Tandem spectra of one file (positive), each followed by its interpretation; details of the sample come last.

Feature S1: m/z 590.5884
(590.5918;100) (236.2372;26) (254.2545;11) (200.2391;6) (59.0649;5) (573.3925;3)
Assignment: Probably Cer 39:1;O2, C39H77NO3, as [M+H-H2O]+. Elutes at 8.2 min.

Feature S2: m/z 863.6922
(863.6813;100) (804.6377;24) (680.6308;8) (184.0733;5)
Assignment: Tentatively the lipid SM 44:2;O2 (C49H97N2O6P, [M+Na]+). Another ion of the same compound would help confirm this. Elutes at 8.3 min.

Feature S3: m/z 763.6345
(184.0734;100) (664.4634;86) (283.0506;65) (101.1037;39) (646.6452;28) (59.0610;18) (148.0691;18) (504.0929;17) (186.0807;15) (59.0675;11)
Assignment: Fragments: 184.0734 C5H15NO4P+, 59.0610 C2H7N2+. Tentatively the lipid PC O-34:1 (C42H84NO7P, [M+NH4]+). Elutes at 8.5 min.

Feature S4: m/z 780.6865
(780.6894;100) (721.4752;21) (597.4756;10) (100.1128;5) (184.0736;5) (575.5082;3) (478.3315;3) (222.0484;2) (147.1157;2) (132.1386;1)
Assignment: Fragments with one fitting formula: 132.1386 C7H18NO+, 100.1128 C6H14N+. Elutes at 8.6 min.

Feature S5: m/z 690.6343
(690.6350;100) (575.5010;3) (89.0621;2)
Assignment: Tentatively the lipid Cer 42:0;O3 (C42H85NO4, [M+Na]+). Another ion of the same compound would help confirm this. Elutes at 8.7 min.

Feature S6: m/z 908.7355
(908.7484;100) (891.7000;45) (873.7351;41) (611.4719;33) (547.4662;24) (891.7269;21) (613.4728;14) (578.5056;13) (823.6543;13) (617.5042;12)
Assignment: Best ion formula, uncertain: C55H99NNaO7+. Another ion of the same compound would help confirm this. Elutes at 8.8 min.

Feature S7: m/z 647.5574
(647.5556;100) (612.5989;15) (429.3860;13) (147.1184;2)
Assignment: Ion formula C39H76NaO5+; adduct and structure open. Another ion of the same compound would help confirm this. Elutes at 8.9 min.

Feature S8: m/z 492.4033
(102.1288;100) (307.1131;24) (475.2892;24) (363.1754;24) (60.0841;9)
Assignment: Formula candidates: C30H54NO4+ 0.09. Fragments with one fitting formula: 102.1288 C6H16N+. Elutes at 9.0 min.

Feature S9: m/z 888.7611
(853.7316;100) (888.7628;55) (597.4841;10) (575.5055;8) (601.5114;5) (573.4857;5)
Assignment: Main product ions: 853.7316 C55H97O6+, 575.5055 C37H67O4+. Likely formula C55H98O7 ([M+NH4]+, ion C55H102NO7+). Likely class: Glycerolipids. Elutes at 9.1 min.

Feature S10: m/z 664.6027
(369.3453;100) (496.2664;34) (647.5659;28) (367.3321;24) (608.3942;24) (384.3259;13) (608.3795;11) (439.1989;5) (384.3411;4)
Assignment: Ion formula C45H78NO2+; adduct and structure open. This scan alone may not settle the call. Elutes at 9.2 min.

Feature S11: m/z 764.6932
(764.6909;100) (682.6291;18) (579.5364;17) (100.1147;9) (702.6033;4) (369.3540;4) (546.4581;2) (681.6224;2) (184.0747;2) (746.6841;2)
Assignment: Neutral losses: H2O to 746.6841. Elutes at 9.2 min.

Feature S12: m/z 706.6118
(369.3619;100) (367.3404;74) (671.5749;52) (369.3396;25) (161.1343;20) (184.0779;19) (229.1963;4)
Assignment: Ion formula C47H80NO3+; adduct and structure open. Likely class: Steroids and steroid derivatives. This scan alone may not settle the call. Elutes at 9.3 min.

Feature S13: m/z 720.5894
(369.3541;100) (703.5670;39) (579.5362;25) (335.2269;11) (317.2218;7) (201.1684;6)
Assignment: Fragment formulas: 703.5670 C47H75O4+, 579.5362 C37H71O4+, 369.3541 C27H45+. [M+NH4]+ of C47H74O4; a weak lead is CCCCCC(O)C=CC1C(=O)C=CC1CC=CCCCC(=O)OC1CCC2(C)C(=CCC3C2CCC2(C)C(C(C)CCCC(C)C)CCC32)C1 or something close to it. Likely class: Steroids and steroid derivatives. Elutes at 9.3 min.
Possible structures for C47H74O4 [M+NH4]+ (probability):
- CCCCCC(O)C=CC1C(=O)C=CC1CC=CCCCC(=O)OC1CCC2(C)C(=CCC3C2CCC2(C)C(C(C)CCCC(C)C)CCC32)C1 0.48
- other 0.52

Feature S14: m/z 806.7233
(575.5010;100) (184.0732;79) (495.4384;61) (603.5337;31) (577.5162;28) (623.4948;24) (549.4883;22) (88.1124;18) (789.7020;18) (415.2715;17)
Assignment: Neutral losses: NH3 to 789.7020. Fragments with one fitting formula: 88.1124 C5H14N+. Elutes at 9.3 min.

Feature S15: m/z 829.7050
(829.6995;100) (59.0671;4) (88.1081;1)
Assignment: Best ion formula, uncertain: C51H93N2O6+. Another ion of the same compound would help confirm this. Elutes at 9.4 min.

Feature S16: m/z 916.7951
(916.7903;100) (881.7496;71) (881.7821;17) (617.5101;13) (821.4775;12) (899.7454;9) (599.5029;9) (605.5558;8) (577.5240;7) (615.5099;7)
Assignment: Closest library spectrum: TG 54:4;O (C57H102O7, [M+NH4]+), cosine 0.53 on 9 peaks; too weak to name it. Elutes at 9.4 min.

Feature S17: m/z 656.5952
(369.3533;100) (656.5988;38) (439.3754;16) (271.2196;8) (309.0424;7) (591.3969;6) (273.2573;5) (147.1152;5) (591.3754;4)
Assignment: Likely formula C43H74O3 ([M+NH4]+, ion C43H78NO3+). Elutes at 9.5 min.

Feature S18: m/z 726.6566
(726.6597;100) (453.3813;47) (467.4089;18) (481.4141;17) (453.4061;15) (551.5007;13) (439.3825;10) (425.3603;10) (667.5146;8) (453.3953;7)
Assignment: Assigned ions: 467.4089 C29H55O4+, 453.3953 C28H53O4+. Best ion formula, uncertain: C44H88NO6+. Elutes at 9.6 min.

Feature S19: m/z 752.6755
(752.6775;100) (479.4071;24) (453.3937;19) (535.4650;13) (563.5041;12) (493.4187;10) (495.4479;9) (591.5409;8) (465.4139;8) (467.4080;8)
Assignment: Ion formula C46H90NO6+; adduct and structure open. This scan alone may not settle the call. Elutes at 9.7 min.

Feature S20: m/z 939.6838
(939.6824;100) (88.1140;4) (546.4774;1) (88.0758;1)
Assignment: Best ion formula, uncertain: C59H96KO6+. Another ion of the same compound would help confirm this. Elutes at 9.8 min.

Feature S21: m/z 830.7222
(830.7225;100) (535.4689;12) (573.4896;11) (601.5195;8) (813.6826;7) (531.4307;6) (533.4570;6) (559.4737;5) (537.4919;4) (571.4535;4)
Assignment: Ion formula C52H96NO6+; adduct and structure open. Likely class: Glycerolipids. Elutes at 9.9 min.

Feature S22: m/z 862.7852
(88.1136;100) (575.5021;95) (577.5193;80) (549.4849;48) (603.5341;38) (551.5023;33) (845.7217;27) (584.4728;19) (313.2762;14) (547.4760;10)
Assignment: Fragments: 603.5341 C39H71O4+, 577.5193 C37H69O4+, 575.5021 C37H67O4+. Ion formula C54H104NO6+; adduct and structure open. Elutes at 9.9 min.

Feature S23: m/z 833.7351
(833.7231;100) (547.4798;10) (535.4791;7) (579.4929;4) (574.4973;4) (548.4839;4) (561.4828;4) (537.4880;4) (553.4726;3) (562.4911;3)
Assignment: Best ion formula, uncertain: C51H97N2O6+. Another ion of the same compound would help confirm this. Elutes at 9.9 min.

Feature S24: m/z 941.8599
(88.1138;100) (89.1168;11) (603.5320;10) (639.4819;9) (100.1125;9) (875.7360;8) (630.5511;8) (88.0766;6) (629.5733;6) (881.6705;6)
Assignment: Fragments with one fitting formula: 100.1125 C6H14N+, 88.0766 C4H10NO+. Elutes at 10.0 min.

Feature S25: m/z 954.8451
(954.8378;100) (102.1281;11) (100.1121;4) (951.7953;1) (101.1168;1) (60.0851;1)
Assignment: Fragments with one fitting formula: 102.1281 C6H16N+, 100.1121 C6H14N+. Elutes at 10.0 min.

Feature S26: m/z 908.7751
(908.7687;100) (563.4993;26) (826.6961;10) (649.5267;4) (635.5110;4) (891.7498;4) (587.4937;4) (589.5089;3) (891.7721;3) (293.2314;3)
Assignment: Ion formula C58H102NO6+; adduct and structure open. This scan alone may not settle the call. Elutes at 10.1 min.

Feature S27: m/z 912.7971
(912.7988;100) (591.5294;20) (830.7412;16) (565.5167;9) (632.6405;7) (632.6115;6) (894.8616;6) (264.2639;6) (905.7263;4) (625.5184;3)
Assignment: Best ion formula, uncertain: C58H106NO6+. Elutes at 10.5 min.

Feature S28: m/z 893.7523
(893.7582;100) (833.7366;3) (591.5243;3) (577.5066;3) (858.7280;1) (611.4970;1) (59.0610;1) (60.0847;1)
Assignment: Ion formula C56H102NaO6+; adduct and structure open. Another ion of the same compound would help confirm this. Elutes at 10.5 min.

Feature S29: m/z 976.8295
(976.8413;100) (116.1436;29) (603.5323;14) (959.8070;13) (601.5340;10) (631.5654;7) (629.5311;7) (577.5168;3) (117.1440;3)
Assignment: Best ion formula, uncertain: C63H110NO6+. Elutes at 10.6 min.

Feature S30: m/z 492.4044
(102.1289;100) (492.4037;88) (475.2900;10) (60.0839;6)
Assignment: Formula candidates: C30H54NO4+ 0.32. Fragments with one fitting formula: 102.1289 C6H16N+. Elutes at 11.1 min.

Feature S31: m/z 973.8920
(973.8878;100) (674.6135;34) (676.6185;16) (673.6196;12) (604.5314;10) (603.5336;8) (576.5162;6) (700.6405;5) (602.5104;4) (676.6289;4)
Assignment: Best ion formula, uncertain: C62H118NO6+. The selected precursor is its M+1 isotope peak. Elutes at 11.1 min.

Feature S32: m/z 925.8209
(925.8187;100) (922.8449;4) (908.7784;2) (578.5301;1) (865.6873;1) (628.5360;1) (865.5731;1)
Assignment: Best ion formula, uncertain: C60H109O6+. Elutes at 11.2 min.

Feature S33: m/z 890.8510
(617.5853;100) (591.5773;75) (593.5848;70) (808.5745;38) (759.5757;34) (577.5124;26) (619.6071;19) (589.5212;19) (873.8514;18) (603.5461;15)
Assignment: Best ion formula, uncertain: C57H112NO5+. Elutes at 11.2 min.

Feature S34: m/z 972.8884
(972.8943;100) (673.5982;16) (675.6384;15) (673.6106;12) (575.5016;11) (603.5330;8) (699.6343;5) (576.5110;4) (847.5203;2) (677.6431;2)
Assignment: Best ion formula, uncertain: C62H118NO6+. This scan alone may not settle the call. Elutes at 11.3 min.

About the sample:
Study design: Rats selectively bred for low (LCR) or high (HCR) running capacity were sampled at rest or after 10 minutes of exercise. Mitochondria isolated from gastrocnemius muscle were profiled by lipidomics-style LC-MS. The design compares exercise versus rest and the two lines.
Sample metadata: run type: pooled QC; method: positive mode
Data set: Metabolomics Workbench ST000671 - GNPS - LCR/HCR rat mitochondrial study
MassIVE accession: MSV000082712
